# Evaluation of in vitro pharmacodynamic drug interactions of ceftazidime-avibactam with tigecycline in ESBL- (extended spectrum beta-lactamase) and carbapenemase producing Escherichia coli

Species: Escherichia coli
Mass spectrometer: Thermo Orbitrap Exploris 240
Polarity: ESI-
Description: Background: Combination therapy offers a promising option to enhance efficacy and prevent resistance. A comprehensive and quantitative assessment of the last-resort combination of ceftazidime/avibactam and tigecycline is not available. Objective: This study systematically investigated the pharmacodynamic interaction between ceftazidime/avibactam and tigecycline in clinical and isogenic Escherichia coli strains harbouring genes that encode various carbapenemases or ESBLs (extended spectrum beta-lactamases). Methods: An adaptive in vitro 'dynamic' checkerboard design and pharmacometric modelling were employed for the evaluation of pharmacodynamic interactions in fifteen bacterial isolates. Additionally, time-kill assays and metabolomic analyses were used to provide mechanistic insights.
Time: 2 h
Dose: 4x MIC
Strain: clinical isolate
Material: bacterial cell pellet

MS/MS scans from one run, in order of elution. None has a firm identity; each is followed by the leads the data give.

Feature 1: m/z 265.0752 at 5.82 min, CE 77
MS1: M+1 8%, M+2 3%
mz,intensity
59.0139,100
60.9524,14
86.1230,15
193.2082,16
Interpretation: Tentative composition C10H17O6S-. (p = 0.62)

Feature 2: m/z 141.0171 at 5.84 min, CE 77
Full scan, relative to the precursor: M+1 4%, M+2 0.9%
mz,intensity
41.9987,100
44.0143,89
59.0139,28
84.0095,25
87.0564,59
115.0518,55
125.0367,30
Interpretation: Tentative composition C4H6NaO4-. Another ion of the same compound would help confirm this. Much of the strong signal is not assigned to this ion.

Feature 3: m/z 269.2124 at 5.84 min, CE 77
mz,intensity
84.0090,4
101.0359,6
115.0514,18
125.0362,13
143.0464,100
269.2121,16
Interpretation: Tentative composition C16H29O3-. This scan alone may not settle the call. Much of the strong signal is not assigned to this ion. The spectrum may be mixed.

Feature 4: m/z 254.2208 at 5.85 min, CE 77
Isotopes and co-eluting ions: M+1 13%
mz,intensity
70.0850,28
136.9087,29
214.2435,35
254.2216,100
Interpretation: Ion formula C16H29O2-; adduct and structure open. What was isolated is the M+1 isotope of that ion.

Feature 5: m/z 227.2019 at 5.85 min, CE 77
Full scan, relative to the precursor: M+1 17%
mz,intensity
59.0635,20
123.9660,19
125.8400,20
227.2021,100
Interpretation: Ion formula C14H27O2-; adduct and structure open.

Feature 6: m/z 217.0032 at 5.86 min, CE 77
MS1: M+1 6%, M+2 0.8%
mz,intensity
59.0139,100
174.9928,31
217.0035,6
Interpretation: C4H9O8S-; most likely C3H8O6S as [M+HCOO]-. No structure assigned. Another ion of the same compound would help confirm this. (p = 0.71)

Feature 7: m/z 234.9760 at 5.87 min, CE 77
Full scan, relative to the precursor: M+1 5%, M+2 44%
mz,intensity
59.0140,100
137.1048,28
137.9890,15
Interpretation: Likely inorganic or metal-containing ion. This scan alone may not settle the call. (p = 0.78)

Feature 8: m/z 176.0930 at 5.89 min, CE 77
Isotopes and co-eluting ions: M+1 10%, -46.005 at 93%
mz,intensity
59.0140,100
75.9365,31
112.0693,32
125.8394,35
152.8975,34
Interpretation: Ion formula C7H14NO4-; adduct and structure open. Much of the strong signal is not assigned to this ion.

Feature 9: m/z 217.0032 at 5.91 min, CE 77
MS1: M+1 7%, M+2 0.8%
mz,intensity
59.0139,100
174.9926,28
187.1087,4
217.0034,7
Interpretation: Tentative composition C4H9O8S-. Another ion of the same compound would help confirm this. (p = 0.71)

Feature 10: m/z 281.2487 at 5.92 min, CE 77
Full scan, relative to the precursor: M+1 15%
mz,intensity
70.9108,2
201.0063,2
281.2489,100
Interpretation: Ion formula C18H33O2-; adduct and structure open. This scan alone may not settle the call.

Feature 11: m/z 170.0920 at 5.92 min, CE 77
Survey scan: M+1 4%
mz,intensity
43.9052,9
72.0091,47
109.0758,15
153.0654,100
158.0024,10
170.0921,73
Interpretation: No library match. No formula scored well. Precursor loses NH3 to 153.0654.

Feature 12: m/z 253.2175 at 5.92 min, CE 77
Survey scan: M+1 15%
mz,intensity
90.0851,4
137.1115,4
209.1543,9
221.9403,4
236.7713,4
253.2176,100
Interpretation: C16H29O2-; most likely C16H30O2 as [M-H]-. No structure assigned.

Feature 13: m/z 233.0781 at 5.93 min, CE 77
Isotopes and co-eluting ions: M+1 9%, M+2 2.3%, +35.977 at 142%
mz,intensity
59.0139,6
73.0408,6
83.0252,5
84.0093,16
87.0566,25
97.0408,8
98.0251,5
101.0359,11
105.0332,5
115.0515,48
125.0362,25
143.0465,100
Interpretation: Tentatively O=CNCC(=O)NC1OC(CO)C(O)C1O (C8H14N2O6, [M-H]-). Class: Carboxylic acids and derivatives. (p = 0.53).
Candidates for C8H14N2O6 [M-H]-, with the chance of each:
  O=CNCC(=O)NC1OC(CO)C(O)C1O, p=0.53
  NC(=O)CN(C=O)C1OC(CO)C(O)C1O, p=0.03
  O=CNCC(=O)NC1OCC(O)C(O)C1O (in silico), p=0.03
  not listed, p=0.41

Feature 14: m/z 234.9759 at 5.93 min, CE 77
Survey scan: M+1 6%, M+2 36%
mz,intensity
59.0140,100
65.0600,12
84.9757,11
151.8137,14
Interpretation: Likely inorganic or metal-containing ion. This scan alone may not settle the call. (p = 0.78)

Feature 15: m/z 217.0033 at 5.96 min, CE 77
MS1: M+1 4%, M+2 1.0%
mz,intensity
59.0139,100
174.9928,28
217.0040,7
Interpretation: Tentative composition C4H9O8S-. Another ion of the same compound would help confirm this. (p = 0.72)

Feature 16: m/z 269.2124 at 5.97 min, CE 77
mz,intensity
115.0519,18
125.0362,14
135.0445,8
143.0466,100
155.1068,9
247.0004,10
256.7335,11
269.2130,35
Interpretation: Tentative composition C16H29O3-. This scan alone may not settle the call. Much of the strong signal is not assigned to this ion. The spectrum may be mixed.

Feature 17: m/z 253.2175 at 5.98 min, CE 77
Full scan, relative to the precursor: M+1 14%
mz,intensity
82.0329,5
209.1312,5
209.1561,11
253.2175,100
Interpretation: Ion formula C16H29O2-; adduct and structure open. This scan alone may not settle the call.

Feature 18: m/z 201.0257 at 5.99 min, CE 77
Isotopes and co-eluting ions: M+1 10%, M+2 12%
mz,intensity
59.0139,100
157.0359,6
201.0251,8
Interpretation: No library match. Formula candidates: C5H13O4S2- (score 0.21, explains 63%).

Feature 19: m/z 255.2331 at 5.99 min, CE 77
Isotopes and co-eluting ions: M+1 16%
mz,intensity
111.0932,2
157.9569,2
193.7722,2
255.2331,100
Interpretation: Ion formula C16H31O2-; adduct and structure open.

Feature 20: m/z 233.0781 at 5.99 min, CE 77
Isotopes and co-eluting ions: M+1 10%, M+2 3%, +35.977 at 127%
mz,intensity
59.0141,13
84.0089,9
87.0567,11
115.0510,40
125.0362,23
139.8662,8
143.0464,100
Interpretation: Tentatively O=CNCC(=O)NC1OC(CO)C(O)C1O (C8H14N2O6, [M-H]-). Class: Carboxylic acids and derivatives. (p = 0.53).
Candidates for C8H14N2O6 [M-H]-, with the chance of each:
  O=CNCC(=O)NC1OC(CO)C(O)C1O, p=0.53
  NC(=O)CN(C=O)C1OC(CO)C(O)C1O, p=0.03
  O=CNCC(=O)NC1OCC(O)C(O)C1O (in silico), p=0.03
  not listed, p=0.41

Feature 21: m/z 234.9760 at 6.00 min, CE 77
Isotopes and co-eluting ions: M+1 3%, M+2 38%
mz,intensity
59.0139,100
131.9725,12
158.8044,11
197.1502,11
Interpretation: Likely inorganic or metal-containing ion. This scan alone may not settle the call. (p = 0.78)

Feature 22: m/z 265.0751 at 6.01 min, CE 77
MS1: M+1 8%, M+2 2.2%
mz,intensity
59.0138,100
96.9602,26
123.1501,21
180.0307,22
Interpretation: Tentative composition C10H17O6S-. This scan alone may not settle the call. (p = 0.87)

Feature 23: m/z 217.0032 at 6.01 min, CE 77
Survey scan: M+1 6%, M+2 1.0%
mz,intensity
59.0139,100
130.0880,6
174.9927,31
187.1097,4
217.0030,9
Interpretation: Tentative composition C4H9O8S-. Another ion of the same compound would help confirm this. (p = 0.65)

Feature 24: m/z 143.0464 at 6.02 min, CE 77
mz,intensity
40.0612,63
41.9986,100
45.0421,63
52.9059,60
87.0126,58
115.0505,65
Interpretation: Tentative composition C5H7N2O3-. Much of the strong signal is not assigned to this ion.

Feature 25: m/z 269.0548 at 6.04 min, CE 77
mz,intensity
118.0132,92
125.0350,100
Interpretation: Tentative composition C8H14ClN2O6-. Another ion of the same compound would help confirm this. (p = 0.87) The spectrum may be mixed.
